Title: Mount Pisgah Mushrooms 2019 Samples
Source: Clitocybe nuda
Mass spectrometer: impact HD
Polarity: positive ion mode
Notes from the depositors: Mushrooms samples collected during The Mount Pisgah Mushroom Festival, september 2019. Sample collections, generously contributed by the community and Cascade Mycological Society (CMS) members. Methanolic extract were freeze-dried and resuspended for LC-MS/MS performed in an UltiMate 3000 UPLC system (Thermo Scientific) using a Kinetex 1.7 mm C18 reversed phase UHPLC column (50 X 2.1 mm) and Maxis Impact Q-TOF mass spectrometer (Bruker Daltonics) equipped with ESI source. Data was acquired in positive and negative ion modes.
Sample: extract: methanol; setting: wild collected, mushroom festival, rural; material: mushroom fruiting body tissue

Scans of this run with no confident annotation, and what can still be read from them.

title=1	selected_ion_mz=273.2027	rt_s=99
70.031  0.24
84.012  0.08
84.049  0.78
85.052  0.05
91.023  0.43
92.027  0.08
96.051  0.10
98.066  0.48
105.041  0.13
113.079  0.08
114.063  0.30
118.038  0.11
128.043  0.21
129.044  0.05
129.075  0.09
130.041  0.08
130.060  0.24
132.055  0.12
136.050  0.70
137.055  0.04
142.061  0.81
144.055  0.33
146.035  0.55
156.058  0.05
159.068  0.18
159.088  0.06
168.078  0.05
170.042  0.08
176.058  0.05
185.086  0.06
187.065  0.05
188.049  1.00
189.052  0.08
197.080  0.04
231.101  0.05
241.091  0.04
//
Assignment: Fragments with one fitting formula: 142.061 C5H8N3O2+. No formula scored well. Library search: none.

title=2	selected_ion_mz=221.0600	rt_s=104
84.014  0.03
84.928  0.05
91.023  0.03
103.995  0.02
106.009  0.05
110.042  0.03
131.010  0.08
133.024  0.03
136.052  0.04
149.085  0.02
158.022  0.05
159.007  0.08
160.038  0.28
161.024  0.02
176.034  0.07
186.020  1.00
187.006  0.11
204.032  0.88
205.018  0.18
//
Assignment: Likely calcium adduct ion: CaC6H16N3OCl+.

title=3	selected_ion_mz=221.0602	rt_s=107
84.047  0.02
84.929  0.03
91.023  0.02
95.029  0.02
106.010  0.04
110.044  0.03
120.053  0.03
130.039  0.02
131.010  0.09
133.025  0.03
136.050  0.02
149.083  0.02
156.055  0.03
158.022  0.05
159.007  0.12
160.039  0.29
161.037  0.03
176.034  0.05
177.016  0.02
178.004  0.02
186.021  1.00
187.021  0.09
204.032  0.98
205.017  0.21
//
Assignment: Likely calcium adduct ion: CaC6H16N3OCl+.

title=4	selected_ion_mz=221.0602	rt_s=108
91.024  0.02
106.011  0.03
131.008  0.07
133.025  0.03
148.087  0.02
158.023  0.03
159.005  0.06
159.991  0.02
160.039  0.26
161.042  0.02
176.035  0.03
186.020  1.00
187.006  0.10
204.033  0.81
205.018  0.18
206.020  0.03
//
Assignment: Likely calcium adduct ion: CaC6H16N3OCl+.

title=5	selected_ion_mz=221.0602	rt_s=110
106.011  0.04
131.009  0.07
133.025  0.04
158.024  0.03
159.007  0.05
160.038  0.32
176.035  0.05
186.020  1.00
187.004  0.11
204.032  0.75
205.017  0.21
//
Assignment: Likely calcium adduct ion: CaC6H16N3OCl+.

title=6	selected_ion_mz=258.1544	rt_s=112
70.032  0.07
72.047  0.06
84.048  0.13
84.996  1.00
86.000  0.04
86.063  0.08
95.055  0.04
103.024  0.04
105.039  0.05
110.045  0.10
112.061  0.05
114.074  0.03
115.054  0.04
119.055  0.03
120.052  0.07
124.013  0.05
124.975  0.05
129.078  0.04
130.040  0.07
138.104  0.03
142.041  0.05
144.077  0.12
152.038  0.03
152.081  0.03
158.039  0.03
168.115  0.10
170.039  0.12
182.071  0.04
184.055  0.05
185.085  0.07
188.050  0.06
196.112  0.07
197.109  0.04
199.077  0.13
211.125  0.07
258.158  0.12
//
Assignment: Fragments with one fitting formula: 144.077 C5H10N3O2+. No formula scored well. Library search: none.

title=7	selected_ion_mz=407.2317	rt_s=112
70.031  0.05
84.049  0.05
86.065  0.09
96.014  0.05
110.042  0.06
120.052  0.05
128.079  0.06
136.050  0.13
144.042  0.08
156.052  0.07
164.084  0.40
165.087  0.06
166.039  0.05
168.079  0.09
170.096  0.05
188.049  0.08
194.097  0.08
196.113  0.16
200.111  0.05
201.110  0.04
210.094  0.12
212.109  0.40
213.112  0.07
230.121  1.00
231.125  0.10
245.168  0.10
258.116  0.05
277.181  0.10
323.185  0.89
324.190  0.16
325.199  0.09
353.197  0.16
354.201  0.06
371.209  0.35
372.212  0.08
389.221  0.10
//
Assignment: Neutral losses: H2O to 389.221, 2 H2O to 371.209. No formula scored well. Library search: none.

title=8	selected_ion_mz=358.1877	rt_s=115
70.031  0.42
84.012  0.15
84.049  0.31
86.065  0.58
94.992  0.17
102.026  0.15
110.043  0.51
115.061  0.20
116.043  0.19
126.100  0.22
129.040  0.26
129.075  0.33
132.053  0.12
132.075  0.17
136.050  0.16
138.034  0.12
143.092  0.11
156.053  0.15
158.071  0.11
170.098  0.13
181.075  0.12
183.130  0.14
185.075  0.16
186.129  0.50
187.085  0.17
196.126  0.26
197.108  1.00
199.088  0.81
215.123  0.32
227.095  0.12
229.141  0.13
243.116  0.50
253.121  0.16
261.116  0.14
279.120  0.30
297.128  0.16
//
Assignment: Ion formula probably C18H24N5O3+.

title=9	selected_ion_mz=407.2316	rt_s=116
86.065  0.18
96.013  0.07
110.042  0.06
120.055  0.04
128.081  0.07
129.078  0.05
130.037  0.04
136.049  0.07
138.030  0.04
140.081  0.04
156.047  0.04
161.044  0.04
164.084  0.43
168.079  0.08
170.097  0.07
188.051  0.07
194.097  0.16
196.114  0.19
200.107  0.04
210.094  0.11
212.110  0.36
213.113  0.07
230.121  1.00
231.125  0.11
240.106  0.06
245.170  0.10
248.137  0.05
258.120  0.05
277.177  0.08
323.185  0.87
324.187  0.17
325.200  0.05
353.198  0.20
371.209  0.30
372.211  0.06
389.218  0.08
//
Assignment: Neutral losses: 2 H2O to 371.209, 3 H2O to 353.198. Fragments with one fitting formula: 170.097 C12H12N+. No formula scored well. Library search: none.

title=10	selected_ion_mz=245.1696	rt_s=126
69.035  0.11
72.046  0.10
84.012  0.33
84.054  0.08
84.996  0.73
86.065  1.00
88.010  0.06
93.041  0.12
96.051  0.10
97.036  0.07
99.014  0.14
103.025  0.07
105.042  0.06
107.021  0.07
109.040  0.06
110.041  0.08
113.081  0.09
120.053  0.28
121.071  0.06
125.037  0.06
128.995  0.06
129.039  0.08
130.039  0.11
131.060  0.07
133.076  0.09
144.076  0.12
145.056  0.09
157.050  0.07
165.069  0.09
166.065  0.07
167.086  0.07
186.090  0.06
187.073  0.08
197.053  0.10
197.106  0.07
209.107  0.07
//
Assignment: Fragments with one fitting formula: 113.081 C4H9N4+. No formula scored well. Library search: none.

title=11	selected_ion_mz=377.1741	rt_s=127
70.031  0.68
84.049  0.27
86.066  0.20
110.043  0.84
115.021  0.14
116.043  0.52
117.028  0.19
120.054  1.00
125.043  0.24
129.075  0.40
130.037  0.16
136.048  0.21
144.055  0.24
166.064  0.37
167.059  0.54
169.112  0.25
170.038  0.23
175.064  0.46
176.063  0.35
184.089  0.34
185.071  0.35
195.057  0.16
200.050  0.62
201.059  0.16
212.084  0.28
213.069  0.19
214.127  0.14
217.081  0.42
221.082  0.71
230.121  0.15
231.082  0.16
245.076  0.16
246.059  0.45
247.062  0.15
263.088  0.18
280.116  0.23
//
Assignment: Fragments with one fitting formula: 144.055 C8H6N3+. No formula scored well. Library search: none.

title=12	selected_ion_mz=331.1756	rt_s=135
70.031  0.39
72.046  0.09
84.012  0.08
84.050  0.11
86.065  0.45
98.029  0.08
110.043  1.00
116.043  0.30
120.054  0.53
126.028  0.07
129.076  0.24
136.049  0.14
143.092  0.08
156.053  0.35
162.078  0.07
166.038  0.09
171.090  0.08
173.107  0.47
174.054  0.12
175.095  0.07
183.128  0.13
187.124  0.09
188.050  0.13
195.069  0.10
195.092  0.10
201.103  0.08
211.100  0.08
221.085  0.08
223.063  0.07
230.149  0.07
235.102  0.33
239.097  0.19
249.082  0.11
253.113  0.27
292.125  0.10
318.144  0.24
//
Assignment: Fragments with one fitting formula: 173.107 C11H13N2+, 143.092 C5H11N4O+. No formula scored well. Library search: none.

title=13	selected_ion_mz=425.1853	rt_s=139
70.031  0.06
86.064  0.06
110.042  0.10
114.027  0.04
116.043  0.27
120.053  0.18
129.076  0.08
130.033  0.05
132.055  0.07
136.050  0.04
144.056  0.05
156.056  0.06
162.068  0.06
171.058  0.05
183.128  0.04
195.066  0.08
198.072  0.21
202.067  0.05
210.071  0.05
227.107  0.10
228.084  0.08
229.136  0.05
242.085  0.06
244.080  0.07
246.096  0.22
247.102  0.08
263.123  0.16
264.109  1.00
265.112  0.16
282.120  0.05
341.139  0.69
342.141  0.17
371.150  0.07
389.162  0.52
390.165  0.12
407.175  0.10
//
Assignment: Neutral losses: 2 H2O to 389.162. Fragments with one fitting formula: 132.055 C7H6N3+. No formula scored well. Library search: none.

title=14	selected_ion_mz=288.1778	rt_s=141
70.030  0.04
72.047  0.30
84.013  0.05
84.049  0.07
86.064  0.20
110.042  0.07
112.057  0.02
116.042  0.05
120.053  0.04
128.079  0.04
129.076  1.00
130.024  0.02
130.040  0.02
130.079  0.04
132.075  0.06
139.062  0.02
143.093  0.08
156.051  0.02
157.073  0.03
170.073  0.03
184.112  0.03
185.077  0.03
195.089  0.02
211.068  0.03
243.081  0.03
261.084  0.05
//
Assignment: Likely magnesium adduct ion: MgC13H28O5+.

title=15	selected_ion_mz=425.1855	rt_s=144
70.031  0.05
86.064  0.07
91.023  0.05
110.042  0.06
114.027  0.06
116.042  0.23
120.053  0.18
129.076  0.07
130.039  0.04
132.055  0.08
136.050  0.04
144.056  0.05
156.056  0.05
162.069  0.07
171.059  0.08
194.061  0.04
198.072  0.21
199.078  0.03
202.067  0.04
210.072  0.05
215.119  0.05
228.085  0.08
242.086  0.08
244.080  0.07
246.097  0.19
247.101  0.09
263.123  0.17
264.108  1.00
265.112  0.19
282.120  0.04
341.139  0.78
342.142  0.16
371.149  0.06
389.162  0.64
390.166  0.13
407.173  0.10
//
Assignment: Neutral losses: 2 H2O to 389.162. Fragments with one fitting formula: 156.056 C9H6N3+, 132.055 C7H6N3+. No formula scored well. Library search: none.

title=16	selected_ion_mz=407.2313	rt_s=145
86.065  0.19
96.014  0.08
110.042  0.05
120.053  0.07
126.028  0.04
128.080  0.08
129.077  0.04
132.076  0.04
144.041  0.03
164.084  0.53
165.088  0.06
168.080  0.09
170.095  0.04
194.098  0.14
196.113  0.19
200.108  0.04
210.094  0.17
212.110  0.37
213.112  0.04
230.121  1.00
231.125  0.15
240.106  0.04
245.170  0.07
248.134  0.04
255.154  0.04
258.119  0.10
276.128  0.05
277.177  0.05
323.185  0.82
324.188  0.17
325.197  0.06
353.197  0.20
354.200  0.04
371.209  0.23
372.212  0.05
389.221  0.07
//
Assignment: Neutral losses: 2 H2O to 371.209, 3 H2O to 353.197. No formula scored well. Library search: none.
